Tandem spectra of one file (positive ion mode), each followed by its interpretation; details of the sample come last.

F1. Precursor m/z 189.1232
peak 50.031 4; peak 56.050 7 C3H6N+; peak 60.081 28 C3H10N+; peak 84.044 100 C4H6NO+; peak 111.051 6; peak 118.950 7; peak 120.965 13; peak 121.973 26; peak 136.959 8; peak 141.150 6; peak 143.118 41 C7H15N2O+; peak 172.087 8
Result: C8H17N2O3+; most likely C8H16N2O3 as [M+H]+. No structure assigned. tR 4.0 min.
Candidates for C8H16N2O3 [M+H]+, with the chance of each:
- CC(C)NC(=O)CCC(N)C(=O)O: 0.25
- 2-amino-5-oxo-5-(propylamino)pentanoic acid, CCCNC(=O)CCC(N)C(=O)O: 0.12
- DIBOA tetrahexose, C[N+](C)(C)C(CCC(N)=O)C(=O)[O-]: 0.06
- not listed: 0.57

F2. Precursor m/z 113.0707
peak 72.081 19; peak 75.941 4; peak 83.060 100 C4H7N2+; peak 87.915 5; peak 89.002 5; peak 113.071 41 C5H9N2O+ (precursor)
Result: C5H9N2O+; most likely C5H8N2O as [M+H]+. No structure assigned. tR 4.4 min.

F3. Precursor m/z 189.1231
peak 56.050 5 C3H6N+; peak 60.081 35 C3H10N+; peak 61.085 4; peak 84.044 100 C4H6NO+; peak 99.897 4; peak 106.904 8; peak 120.965 6; peak 121.973 20; peak 128.095 4; peak 143.118 50 C7H15N2O+; peak 149.908 5; peak 172.085 6
Result: C8H17N2O3+; most likely C8H16N2O3 as [M+H]+. No structure assigned. tR 5.0 min.
Candidates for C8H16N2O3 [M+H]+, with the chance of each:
- CC(C)NC(=O)CCC(N)C(=O)O: 0.25
- 2-amino-5-oxo-5-(propylamino)pentanoic acid, CCCNC(=O)CCC(N)C(=O)O: 0.12
- DIBOA tetrahexose, C[N+](C)(C)C(CCC(N)=O)C(=O)[O-]: 0.06
- not listed: 0.57

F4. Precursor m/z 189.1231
peak 56.050 5 C3H6N+; peak 60.081 26 C3H10N+; peak 84.044 100 C4H6NO+; peak 85.120 4; peak 103.953 3; peak 106.905 5; peak 120.965 6; peak 121.972 16; peak 130.050 4 C5H8NO3+; peak 143.118 42 C7H15N2O+; peak 172.087 6
Result: C8H17N2O3+; most likely C8H16N2O3 as [M+H]+. No structure assigned. tR 5.5 min.
Candidates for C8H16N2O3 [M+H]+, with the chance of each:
- CC(C)NC(=O)CCC(N)C(=O)O: 0.25
- 2-amino-5-oxo-5-(propylamino)pentanoic acid, CCCNC(=O)CCC(N)C(=O)O: 0.12
- DIBOA tetrahexose, C[N+](C)(C)C(CCC(N)=O)C(=O)[O-]: 0.06
- not listed: 0.57

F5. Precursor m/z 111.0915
peak 69.045 12 C3H5N2+; peak 70.065 14 C4H8N+; peak 86.097 1; peak 87.932 1; peak 88.004 5; peak 89.002 1; peak 91.092 1; peak 97.009 6; peak 98.007 2; peak 98.902 1; peak 105.074 1; peak 111.092 100 C6H11N2+ (precursor)
Result: Ion formula C6H11N2+; adduct and structure open. A better scan would help confirm this. tR 5.6 min.

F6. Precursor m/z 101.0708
peak 58.066 8 C3H8N+; peak 59.061 100 C2H7N2+; peak 60.045 5 C2H6NO+; peak 101.071 4 C4H9N2O+ (precursor)
Result: C4H9N2O+; most likely C4H8N2O as [M+H]+. No structure assigned. tR 5.6 min.

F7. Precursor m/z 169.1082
peak 59.061 100 C2H7N2+; peak 60.045 14 C2H6NO+; peak 68.050 16 C4H6N+; peak 69.070 9 C5H9+; peak 70.066 32 C4H8N+; peak 71.973 6; peak 84.056 61 C3H6N3+; peak 85.076 34 C4H9N2+; peak 86.060 27 C4H8NO+; peak 99.091 7 C5H11N2+; peak 101.071 8 C4H9N2O+; peak 109.076 63 C6H9N2+; peak 110.060 15 C6H8NO+; peak 110.096 27; peak 111.044 12; peak 111.056 9 C5H7N2O+; peak 111.080 8; peak 111.092 14 C6H11N2+; peak 112.039 8; peak 123.092 11; peak 126.067 8 C5H8N3O+; peak 126.103 58 C6H12N3+; peak 127.086 52 C6H11N2O+; peak 127.097 39 C5H11N4+; peak 127.123 34; peak 128.081 13 C5H10N3O+; peak 149.033 7; peak 150.102 11; peak 161.204 8; peak 169.109 57 C7H13N4O+ (precursor)
Result: C7H13N4O+; most likely C7H12N4O as [M+H]+. No structure assigned. tR 5.7 min.

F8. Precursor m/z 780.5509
peak 57.070 7 C4H9+; peak 67.055 7 C5H7+; peak 69.070 4; peak 71.073 4; peak 71.086 6 C5H11+; peak 81.070 10 C6H9+; peak 83.086 4 C6H11+; peak 86.096 44 C5H12N+; peak 95.085 10 C7H11+; peak 109.101 5 C8H13+; peak 146.982 100 C2H5NaO4P+; peak 184.073 6; peak 575.503 9; peak 597.485 30; peak 598.489 6; peak 721.478 13 C39H71NaO8P+; peak 780.552 11 C42H80NNaO8P+ (precursor)
Result: C42H80NNaO8P+; most likely C42H80NO8P as [M+Na]+. No structure assigned. tR 5.8 min.

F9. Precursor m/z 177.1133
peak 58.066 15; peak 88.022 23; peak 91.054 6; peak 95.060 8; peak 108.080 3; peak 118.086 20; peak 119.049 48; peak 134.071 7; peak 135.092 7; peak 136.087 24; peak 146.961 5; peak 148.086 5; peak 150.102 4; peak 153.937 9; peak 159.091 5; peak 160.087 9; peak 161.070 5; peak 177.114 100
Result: Tentative composition C9H13N4+. Another ion of the same compound would help confirm this. tR 6.0 min.

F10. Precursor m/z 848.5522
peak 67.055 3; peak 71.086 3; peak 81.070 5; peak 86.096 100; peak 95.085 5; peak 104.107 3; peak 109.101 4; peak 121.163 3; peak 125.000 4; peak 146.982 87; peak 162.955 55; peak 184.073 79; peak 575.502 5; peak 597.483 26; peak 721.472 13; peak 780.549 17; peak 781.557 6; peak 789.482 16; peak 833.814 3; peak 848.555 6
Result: Neutral losses: C3H9N to 789.482. Formula: undetermined. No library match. tR 6.0 min.

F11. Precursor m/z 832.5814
peak 57.070 6 C4H9+; peak 67.054 5 C5H7+; peak 71.073 5; peak 71.086 5 C5H11+; peak 81.070 7 C6H9+; peak 85.101 4; peak 86.096 62 C5H12N+; peak 91.054 6 C7H7+; peak 93.070 4; peak 95.085 9 C7H11+; peak 105.070 3; peak 109.101 4 C8H13+; peak 119.085 4 C9H11+; peak 146.982 100 C2H5NaO4P+; peak 184.073 10; peak 341.305 8 C21H41O3+; peak 489.236 4; peak 627.537 5; peak 649.516 52; peak 650.520 11; peak 773.507 17 C43H75NaO8P+; peak 774.511 5; peak 832.583 12 C46H84NNaO8P+ (precursor)
Result: Tentative composition C46H84NNaO8P+. tR 6.0 min.

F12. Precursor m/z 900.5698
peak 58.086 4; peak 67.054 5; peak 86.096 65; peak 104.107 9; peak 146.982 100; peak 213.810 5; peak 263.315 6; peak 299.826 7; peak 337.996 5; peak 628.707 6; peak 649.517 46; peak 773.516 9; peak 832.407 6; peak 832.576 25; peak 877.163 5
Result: Formula: undetermined. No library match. tR 6.1 min.

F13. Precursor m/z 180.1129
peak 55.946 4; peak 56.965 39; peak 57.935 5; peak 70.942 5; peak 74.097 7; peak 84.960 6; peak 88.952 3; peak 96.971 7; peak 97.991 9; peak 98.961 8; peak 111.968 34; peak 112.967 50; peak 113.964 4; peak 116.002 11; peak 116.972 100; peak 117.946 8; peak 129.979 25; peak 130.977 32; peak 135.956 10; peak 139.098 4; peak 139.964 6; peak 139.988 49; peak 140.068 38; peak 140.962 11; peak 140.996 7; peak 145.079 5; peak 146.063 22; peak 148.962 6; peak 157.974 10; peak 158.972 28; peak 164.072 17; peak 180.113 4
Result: Tentative composition C9H14N3O+. This spectrum alone may not be enough to confirm it. Much of the strong signal is not assigned to this ion. tR 6.1 min.

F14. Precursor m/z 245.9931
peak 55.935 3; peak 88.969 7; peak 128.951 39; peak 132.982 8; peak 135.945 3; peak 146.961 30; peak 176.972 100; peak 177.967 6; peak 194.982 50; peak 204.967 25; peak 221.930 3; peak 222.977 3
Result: Likely inorganic or metal-containing ion. tR 6.4 min.

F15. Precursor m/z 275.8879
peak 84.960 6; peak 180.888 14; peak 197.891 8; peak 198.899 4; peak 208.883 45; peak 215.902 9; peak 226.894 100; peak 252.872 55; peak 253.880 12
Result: Likely inorganic or metal-containing ion. tR 7.3 min.

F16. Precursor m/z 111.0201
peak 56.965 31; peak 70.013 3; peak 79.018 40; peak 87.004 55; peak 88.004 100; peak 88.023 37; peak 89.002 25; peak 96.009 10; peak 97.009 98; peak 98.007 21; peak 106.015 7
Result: Formula: undetermined. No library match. tR 7.6 min.

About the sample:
Mass spectrometer: Q Exactive
Method: Luna 1.6 um C18 PS
Run type: blank
Project: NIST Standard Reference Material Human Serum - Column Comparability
